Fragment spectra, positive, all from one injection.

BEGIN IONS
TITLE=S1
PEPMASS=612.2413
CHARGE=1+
70.0654 98 C4H8N+
84.0444 18 C4H6NO+
84.0808 19 C5H10N+
101.0709 18 C4H9N2O+
112.0395 15 C5H6NO2+
116.0706 100 C5H10NO2+
129.0658 23 C5H9N2O2+
173.0921 49 C7H13N2O3+
180.1134 13 C9H14N3O+
181.0973 25 C9H13N2O2+
208.1087 35 C10H14N3O2+
209.0921 39 C10H13N2O3+
240.0977 12 C10H14N3O4+
278.1129 16 C13H16N3O4+
335.1337 12
369.1249 14
440.1607 13 C18H26N5O6S+ (C7H12N2O3 lost)
594.2339 12 C25H36N7O8S+ (H2O lost)
END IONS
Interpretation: Ion C25H38N7O9S+, likely [M+H]+ of C25H37N7O9S; structure open. RT = 1.6 min

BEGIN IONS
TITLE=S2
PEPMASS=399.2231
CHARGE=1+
70.0655 38 C4H8N+
72.0811 18 C4H10N+
84.0810 33 C5H10N+
86.0966 69 C5H12N+
110.0714 15 C5H8N3+
114.0664 13 C4H8N3O+
116.0707 27 C5H10NO2+
128.1070 100 C7H14NO+
130.0862 10 C6H12NO2+
136.0759 8 C8H10NO+
156.1022 11 C8H14NO2+
163.0865 12 C9H11N2O+
180.1139 12 C9H14N3O+
198.1237 57 C9H16N3O2+
244.1290 83 C10H18N3O4+ (C8H13NO2 lost)
245.1326 9
353.2180 14 C17H29N4O4+ (CH2O2 lost)
399.2224 72 precursor
END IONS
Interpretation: Ion C18H31N4O6+, likely [M+H]+ of C18H30N4O6; structure open. RT = 1.6 min

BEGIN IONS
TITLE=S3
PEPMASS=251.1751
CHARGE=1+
55.0548 3 C4H7+ (C10H16N2O2 lost)
70.0655 4 C4H8N+ (C10H15NO2 lost)
84.0809 12 C5H10N+ (C9H13NO2 lost)
86.0965 10 C5H12N+ (C9H11NO2 lost)
104.1070 6 C5H14NO+ (C9H9NO lost)
105.0698 2 C8H9+ (C6H14N2O2 lost)
134.0963 8 C9H12N+ (C5H11NO2 lost)
136.0620 3
151.1230 16 C9H15N2+ (C5H8O2 lost)
168.1492 4
192.1496 12
193.1335 4 C11H17N2O+ (C3H6O lost)
204.0847 3
210.1602 34
233.1295 4
234.1101 3
234.1623 4
251.1753 100 precursor
END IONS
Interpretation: Ion formula probably C14H23N2O2+. This scan alone may not settle the call. RT = 1.7 min

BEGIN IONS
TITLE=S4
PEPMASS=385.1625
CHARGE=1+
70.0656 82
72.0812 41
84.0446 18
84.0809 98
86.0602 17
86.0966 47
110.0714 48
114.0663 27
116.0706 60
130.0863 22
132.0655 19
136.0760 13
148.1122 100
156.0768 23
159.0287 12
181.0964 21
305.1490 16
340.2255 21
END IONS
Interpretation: Fragments with one fitting formula: 148.1122 C10H14N+, 136.0760 C8H10NO+, 132.0655 C5H10NO3+, 130.0863 C6H12NO2+, 116.0706 C5H10NO2+, 86.0966 C5H12N+, 86.0602 C4H8NO+, 84.0809 C5H10N+, 84.0446 C4H6NO+, 72.0812 C4H10N+, 70.0656 C4H8N+. Possible markers: 86.0966 (leucine or isoleucine immonium), 84.0809 (lysine or pipecolate immonium), 84.0446 (glutamate or glutamine fragment). RT = 1.5 min

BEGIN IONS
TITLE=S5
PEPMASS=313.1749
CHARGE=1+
70.0655 45 C4H8N+
72.0811 23 C4H10N+
84.0809 100 C5H10N+
86.0966 25 C5H12N+
87.0442 14 C4H7O2+
89.0598 26 C4H9O2+
103.0391 41 C4H7O3+
114.0913 20 C6H12NO+ (C9H13NO4 lost)
116.0706 60 C5H10NO2+ (C10H15NO3 lost)
130.0863 16 C6H12NO2+ (C9H13NO3 lost)
134.0964 18 C9H12N+ (C6H13NO5 lost)
148.0225 36
173.0922 74 C7H13N2O3+ (C8H12O2 lost)
197.1283 14 C10H17N2O2+ (C5H8O3 lost)
204.1019 20 C12H14NO2+ (C3H11NO3 lost)
249.1234 22 C13H17N2O3+ (C2H8O2 lost)
267.1337 43 C13H19N2O4+ (C2H6O lost)
313.1741 94 precursor
END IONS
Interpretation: Ion formula probably C15H25N2O5+. This ion alone may not settle the call. RT = 1.7 min

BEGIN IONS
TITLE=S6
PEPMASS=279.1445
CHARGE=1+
70.0655 3
72.0811 2
84.0810 5 C5H10N+ (C8H9N3O3 lost)
86.0965 4 C5H12N+ (C8H7N3O3 lost)
114.0663 100 C4H8N3O+ (C9H11NO2 lost)
115.0697 5
120.0808 3
149.0743 5
166.0863 6 C9H12NO2+ (C4H7N3O lost)
176.0709 2
219.1133 3
234.1239 25 C12H16N3O2+ (CH3NO lost)
260.1032 4
261.1259 3
262.1202 2
279.1404 14
END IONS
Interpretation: Ion formula probably C13H19N4O3+. RT = 1.5 min

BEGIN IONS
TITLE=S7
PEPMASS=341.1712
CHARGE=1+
55.0548 4 C4H7+
70.0655 7 C4H8N+
72.0811 3 C4H10N+
83.0492 3 C5H7O+
84.0809 10 C5H10N+
86.0966 5 C5H12N+
101.0597 6 C5H9O2+
110.0715 2
116.0706 5 C5H10NO2+
130.0862 2 C6H12NO2+
168.1020 3 C9H14NO2+ (C7H11NO4 lost)
187.0870 3 C11H11N2O+ (C5H14O5 lost)
205.0974 15 C11H13N2O2+ (C5H12O4 lost)
206.1001 2
223.1081 3 C11H15N2O3+ (C5H10O3 lost)
241.1183 10 C11H17N2O4+ (C5H8O2 lost)
323.1603 7 C16H23N2O5+ (H2O lost)
341.1708 100 precursor
END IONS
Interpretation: Ion C16H25N2O6+, likely [M+H]+ of C16H24N2O6; structure open. RT = 1.8 min.
Ranked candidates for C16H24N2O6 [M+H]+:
Miridesap, O=C(O)C1CCCN1C(=O)CCCCC(=O)N1CCCC1C(=O)O: 11%
something else: 89%

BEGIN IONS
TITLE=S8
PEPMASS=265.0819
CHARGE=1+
55.0547 6 C4H7+
70.0654 5 C4H8N+ (C8H5NO5 lost)
72.0811 100
73.0844 4
84.0809 5
116.0706 3
120.0807 11 C8H10N+ (C4H3NO5 lost)
122.0713 8
166.0863 15 C9H12NO2+ (C3HNO3 lost)
177.0660 10 C9H9N2O2+ (C3H4O3 lost)
204.1134 4
219.0768 5 C11H11N2O3+ (CH2O2 lost)
220.0976 3
221.0558 26 C10H9N2O4+ (C2H4O lost)
222.0589 3
247.0712 47 C12H11N2O4+ (H2O lost)
248.0739 7
265.0816 41 precursor
END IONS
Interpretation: Ion formula probably C12H13N2O5+. RT = 1.7 min

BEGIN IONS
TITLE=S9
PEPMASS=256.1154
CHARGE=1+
56.0500 4 C3H6N+
70.0654 5 C4H8N+ (C6H11NaO5 lost)
72.0812 3 C4H10N+ (C6H9NaO5 lost)
84.0809 8 C5H10N+ (C5H9NaO5 lost)
85.0649 4 C5H9O+ (C5H10NNaO4 lost)
86.0966 4 C5H12N+ (C5H7NaO5 lost)
98.0965 29 C6H12N+ (C4H7NaO5 lost)
110.0714 4
112.1121 4 C7H14N+ (C3H5NaO5 lost)
115.0864 3
129.1386 3
130.1226 2 C7H16NO+ (C3H3NaO4 lost)
136.0757 2 C8H10NO+ (C2H9NaO4 lost)
140.0709 2 C7H10NO2+ (C3H9NaO3 lost)
210.0584 3
238.0535 7
238.1058 5 C10H17NNaO4+ (H2O lost)
256.1155 100 precursor
END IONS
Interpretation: Ion formula probably C10H19NNaO5+. RT = 1.6 min.
Ranked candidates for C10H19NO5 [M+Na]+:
Hopantenic acid, CC(C)(CO)C(O)C(=O)NCCCC(=O)O: 44%
something else: 56%

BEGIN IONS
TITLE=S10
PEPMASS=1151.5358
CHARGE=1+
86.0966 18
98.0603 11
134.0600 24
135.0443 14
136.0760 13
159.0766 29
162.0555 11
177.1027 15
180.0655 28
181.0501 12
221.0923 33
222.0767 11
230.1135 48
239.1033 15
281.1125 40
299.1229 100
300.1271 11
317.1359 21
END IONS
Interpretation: Fragments with one fitting formula: 159.0766 C6H11N2O3+, 136.0760 C8H10NO+, 98.0603 C5H8NO+, 86.0966 C5H12N+. Possible markers: 86.0966 (leucine or isoleucine immonium). RT = 1.7 min

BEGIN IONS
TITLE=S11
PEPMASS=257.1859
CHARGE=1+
70.0654 7 C4H8N+ (C9H17NO3 lost)
72.0811 4 C4H10N+ (C9H15NO3 lost)
84.0809 14 C5H10N+ (C8H15NO3 lost)
86.0966 5 C5H12N+ (C8H13NO3 lost)
98.0965 49 C6H12N+ (C7H13NO3 lost)
112.1120 5 C7H14N+ (C6H11NO3 lost)
116.0707 4 C5H10NO2+ (C8H15NO lost)
129.1386 4 C7H17N2+ (C6H8O3 lost)
140.1434 32 C9H18N+ (C4H7NO3 lost)
150.0373 5
154.0861 4 C8H12NO2+ (C5H13NO lost)
192.0479 13
210.0585 19
238.0533 41
239.0564 8
240.1228 4
251.0703 4
257.1859 100 precursor
END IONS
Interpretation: Ion formula probably C13H25N2O3+. RT = 1.7 min

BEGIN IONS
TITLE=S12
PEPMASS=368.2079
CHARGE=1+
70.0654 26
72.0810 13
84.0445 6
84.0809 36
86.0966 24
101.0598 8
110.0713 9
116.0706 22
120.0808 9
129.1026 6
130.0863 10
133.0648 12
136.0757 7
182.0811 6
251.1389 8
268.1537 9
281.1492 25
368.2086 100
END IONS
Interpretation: Fragments with one fitting formula: 130.0863 C6H12NO2+, 129.1026 C6H13N2O+, 120.0808 C8H10N+, 116.0706 C5H10NO2+, 101.0598 C5H9O2+, 86.0966 C5H12N+, 84.0809 C5H10N+, 84.0445 C4H6NO+, 72.0810 C4H10N+, 70.0654 C4H8N+. Possible markers: 120.0808 (phenylalanine immonium), 86.0966 (leucine or isoleucine immonium), 84.0809 (lysine or pipecolate immonium). RT = 1.8 min

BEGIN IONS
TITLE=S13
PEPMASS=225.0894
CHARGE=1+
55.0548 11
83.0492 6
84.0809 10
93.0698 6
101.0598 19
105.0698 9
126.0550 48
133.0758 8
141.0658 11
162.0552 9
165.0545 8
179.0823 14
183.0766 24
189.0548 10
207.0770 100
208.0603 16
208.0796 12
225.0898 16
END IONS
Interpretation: Fragments with one fitting formula: 133.0758 C8H9N2+, 105.0698 C8H9+, 101.0598 C5H9O2+, 93.0698 C7H9+, 84.0809 C5H10N+, 83.0492 C5H7O+, 55.0548 C4H7+. RT = 1.5 min

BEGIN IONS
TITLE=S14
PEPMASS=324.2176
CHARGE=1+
55.0548 3 C4H7+
70.0655 5 C4H8N+
84.0809 6 C5H10N+
95.0492 6 C6H7O+
97.0648 3 C6H9O+
101.0598 7 C5H9O2+
111.0441 7 C6H7O2+
116.0707 3 C5H10NO2+
123.1169 5 C9H15+
132.0655 4 C5H10NO3+ (C13H20O lost)
148.1120 4 C10H14N+ (C8H16O4 lost)
149.0960 3 C10H13O+ (C8H17NO3 lost)
207.1129 16
248.1647 6 C15H22NO2+ (C3H8O2 lost)
288.1957 4 C18H26NO2+ (2 H2O lost)
306.2061 43 C18H28NO3+ (H2O lost)
307.2093 9
324.2172 100 precursor
END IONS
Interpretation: Ion C18H30NO4+, likely [M+H]+ of C18H29NO4; structure open. RT = 1.5 min

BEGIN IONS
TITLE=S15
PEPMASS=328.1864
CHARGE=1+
70.0655 63 C4H8N+
72.0812 37 C4H10N+
84.0809 68 C5H10N+
86.0965 39 C5H12N+
110.0713 47 C5H8N3+
114.0664 22 C4H8N3O+
116.0706 51 C5H10NO2+
128.1070 18 C7H14NO+
130.0867 17 C6H12NO2+ (C9H14N2O3 lost)
156.0772 18 C6H10N3O2+ (C9H16O3 lost)
233.0131 55
247.1192 21 C14H17NO3+•
261.0074 73
267.1121 53
282.1815 31 C14H24N3O3+ (CH2O2 lost)
309.0104 35
311.1000 24
328.1877 100 precursor
END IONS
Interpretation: Ion formula probably C15H26N3O5+. This scan alone may not settle the call. RT = 1.5 min

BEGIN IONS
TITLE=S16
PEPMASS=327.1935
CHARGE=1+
70.0654 24 C4H8N+
72.0811 18 C4H10N+
82.0653 11 C5H8N+
84.0809 17 C5H10N+
86.0966 30 C5H12N+
110.0713 7
116.0706 43 C5H10NO2+
146.0923 46
164.1069 8 C10H14NO+ (C6H13NO4 lost)
182.1176 67 C10H16NO2+ (C6H11NO3 lost)
185.1649 18 C10H21N2O+ (C6H6O4 lost)
192.1018 15 C11H14NO2+ (C5H13NO3 lost)
194.1173 8 C11H16NO2+ (C5H11NO3 lost)
210.1125 87 C11H16NO3+ (C5H11NO2 lost)
211.1160 11
213.1598 8 C11H21N2O2+ (C5H6O3 lost)
222.1126 14 C12H16NO3+ (C4H11NO2 lost)
327.1917 100 precursor
END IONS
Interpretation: Ion formula probably C16H27N2O5+. RT = 1.7 min

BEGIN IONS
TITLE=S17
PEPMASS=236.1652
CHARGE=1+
55.0548 15 C4H7+ (C10H15NO2 lost)
70.0654 6 C4H8N+ (C10H14O2 lost)
83.0494 7 C5H7O+ (C9H15NO lost)
84.0809 17 C5H10N+ (C9H12O2 lost)
86.0966 8 C5H12N+ (C9H10O2 lost)
101.0597 21 C5H9O2+ (C9H13N lost)
118.0321 31
120.0808 23 C8H10N+ (C6H12O2 lost)
136.1121 53 C9H14N+ (C5H8O2 lost)
137.1065 7
153.0913 5 C9H13O2+ (C5H9N lost)
160.0792 41
162.0554 13
164.0707 8 C9H10NO2+ (C5H12 lost)
166.0863 24 C9H12NO2+ (C5H10 lost)
191.0928 52
227.0226 10
236.1646 100 precursor
END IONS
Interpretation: Ion C14H22NO2+, likely [M+H]+ of C14H21NO2; structure open. This scan alone may not settle the call. RT = 1.6 min

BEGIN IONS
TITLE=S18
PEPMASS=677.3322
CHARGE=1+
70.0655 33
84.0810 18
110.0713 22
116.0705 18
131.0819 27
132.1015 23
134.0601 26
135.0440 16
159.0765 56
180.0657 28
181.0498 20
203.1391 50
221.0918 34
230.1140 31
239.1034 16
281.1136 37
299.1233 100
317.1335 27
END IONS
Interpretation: Fragments with one fitting formula: 159.0765 C6H11N2O3+, 116.0705 C5H10NO2+, 84.0810 C5H10N+, 70.0655 C4H8N+. Possible markers: 84.0810 (lysine or pipecolate immonium), 70.0655 (proline immonium). RT = 1.7 min

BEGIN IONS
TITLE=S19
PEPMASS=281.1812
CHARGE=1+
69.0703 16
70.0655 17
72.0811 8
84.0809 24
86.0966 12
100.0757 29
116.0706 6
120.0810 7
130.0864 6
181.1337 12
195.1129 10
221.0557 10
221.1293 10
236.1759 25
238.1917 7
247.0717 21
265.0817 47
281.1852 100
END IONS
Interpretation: Fragments with one fitting formula: 130.0864 C6H12NO2+, 120.0810 C8H10N+, 116.0706 C5H10NO2+, 100.0757 C5H10NO+, 86.0966 C5H12N+, 84.0809 C5H10N+, 72.0811 C4H10N+, 70.0655 C4H8N+, 69.0703 C5H9+. Possible markers: 120.0810 (phenylalanine immonium), 86.0966 (leucine or isoleucine immonium), 84.0809 (lysine or pipecolate immonium). RT = 1.7 min

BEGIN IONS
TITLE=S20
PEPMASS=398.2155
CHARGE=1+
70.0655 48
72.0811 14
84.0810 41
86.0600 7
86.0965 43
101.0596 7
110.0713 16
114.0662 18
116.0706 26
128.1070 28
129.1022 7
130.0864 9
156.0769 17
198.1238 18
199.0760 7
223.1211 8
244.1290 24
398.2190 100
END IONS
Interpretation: Fragments with one fitting formula: 130.0864 C6H12NO2+, 116.0706 C5H10NO2+, 86.0965 C5H12N+, 86.0600 C4H8NO+, 84.0810 C5H10N+, 72.0811 C4H10N+, 70.0655 C4H8N+. Possible markers: 86.0965 (leucine or isoleucine immonium), 84.0810 (lysine or pipecolate immonium), 70.0655 (proline immonium). RT = 1.6 min

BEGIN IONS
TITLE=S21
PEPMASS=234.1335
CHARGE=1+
72.0447 5 C3H6NO+ (C7H14O4 lost)
85.0649 5 C5H9O+ (C5H11NO4 lost)
87.0441 3
88.0394 7 C3H6NO2+ (C7H14O3 lost)
90.0550 4
103.0754 4 C5H11O2+ (C5H9NO3 lost)
104.0706 100 C4H10NO2+ (C6H10O3 lost)
105.0741 4
114.0662 2
116.0342 4
124.0757 5 C7H10NO+ (C3H10O4 lost)
130.0499 6 C5H8NO3+ (C5H12O2 lost)
142.0863 3
184.0968 7 C9H14NO3+ (CH6O2 lost)
198.1124 4
202.1073 9 C9H16NO4+ (CH4O lost)
216.1232 12 C10H18NO4+ (H2O lost)
234.1325 13 precursor
END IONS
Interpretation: Tentatively Methyl pantothenate, COC(=O)CCNC(=O)C(O)C(C)(C)CO (C10H19NO5, [M+H]+). Likely class: Carboxylic acids and derivatives. RT = 1.6 min.
Ranked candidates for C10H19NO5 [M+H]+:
Methyl pantothenate, COC(=O)CCNC(=O)C(O)C(C)(C)CO: 65%
something else: 35%

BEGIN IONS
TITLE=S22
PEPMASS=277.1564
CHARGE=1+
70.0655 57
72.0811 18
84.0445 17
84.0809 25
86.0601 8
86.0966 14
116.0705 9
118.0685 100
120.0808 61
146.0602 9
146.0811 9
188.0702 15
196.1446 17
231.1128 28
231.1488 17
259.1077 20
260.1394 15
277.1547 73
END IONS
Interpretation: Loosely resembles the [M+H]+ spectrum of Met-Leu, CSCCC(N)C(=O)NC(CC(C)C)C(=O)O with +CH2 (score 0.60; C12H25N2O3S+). Tentative formulas, best first: C12H25N2O3S+ (71% of fragment height). Fragments with one fitting formula: 146.0811 C6H12NO3+, 120.0808 C8H10N+, 116.0705 C5H10NO2+, 86.0966 C5H12N+, 86.0601 C4H8NO+, 84.0809 C5H10N+, 84.0445 C4H6NO+, 72.0811 C4H10N+, 70.0655 C4H8N+. Possible markers: 120.0808 (phenylalanine immonium), 84.0809 (lysine or pipecolate immonium), 84.0445 (glutamate or glutamine fragment). RT = 1.8 min

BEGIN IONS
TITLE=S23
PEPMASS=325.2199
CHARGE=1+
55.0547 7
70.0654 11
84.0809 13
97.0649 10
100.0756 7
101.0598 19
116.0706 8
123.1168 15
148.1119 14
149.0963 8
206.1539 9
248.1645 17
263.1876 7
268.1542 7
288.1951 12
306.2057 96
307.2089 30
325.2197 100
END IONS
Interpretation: Ion C18H30NO4+, likely [M+H]+ of C18H29NO4; structure open. What was isolated is the M+1 isotope of that ion. RT = 1.7 min

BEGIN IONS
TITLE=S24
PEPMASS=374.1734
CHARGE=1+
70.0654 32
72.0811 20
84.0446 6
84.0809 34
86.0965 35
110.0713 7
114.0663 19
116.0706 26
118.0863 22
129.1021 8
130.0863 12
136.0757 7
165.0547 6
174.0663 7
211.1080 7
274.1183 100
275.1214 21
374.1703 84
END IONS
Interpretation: Tentative formulas, best first: C16H28N3O5S+ (100% of fragment height). Top candidate: [M+H]+ of C16H27N3O5S. If C16H28N3O5S+: fragments: 274.1183 C14H16N3O3+, 211.1080 C10H15N2O3+, 174.0663 C9H8N3O+, 165.0547 C9H9O3+, 136.0757 C8H10NO+, 130.0863 C6H12NO2+, 129.1021 C6H13N2O+, 118.0863 C5H12NO2+, 116.0706 C5H10NO2+, 114.0663 C4H8N3O+, 110.0713 C5H8N3+, 86.0965 C5H12N+, 84.0809 C5H10N+, 84.0446 C4H6NO+, 72.0811 C4H10N+, 70.0654 C4H8N+. RT = 1.8 min

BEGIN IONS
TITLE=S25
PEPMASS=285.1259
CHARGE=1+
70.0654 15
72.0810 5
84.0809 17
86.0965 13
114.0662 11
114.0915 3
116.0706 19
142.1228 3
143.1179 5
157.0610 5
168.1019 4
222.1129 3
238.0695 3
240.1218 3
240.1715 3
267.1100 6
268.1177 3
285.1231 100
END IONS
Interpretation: Tentative formulas, best first: C13H21N2O3S+ (70% of fragment height). Fragments with one fitting formula: 142.1228 C8H16NO+, 116.0706 C5H10NO2+, 114.0915 C6H12NO+, 86.0965 C5H12N+, 84.0809 C5H10N+, 72.0810 C4H10N+, 70.0654 C4H8N+. Possible markers: 86.0965 (leucine or isoleucine immonium), 84.0809 (lysine or pipecolate immonium), 70.0654 (proline immonium). RT = 1.8 min

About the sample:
Source: Mus musculus
Mass spectrometer: Q Exactive
Preparation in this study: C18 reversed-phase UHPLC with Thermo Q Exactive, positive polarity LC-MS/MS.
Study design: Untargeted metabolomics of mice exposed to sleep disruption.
Strain: C57BL/6N
Method: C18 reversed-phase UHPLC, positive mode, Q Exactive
Treatment: sleep disruption (group not specified)
Project: ONR MouseStudy
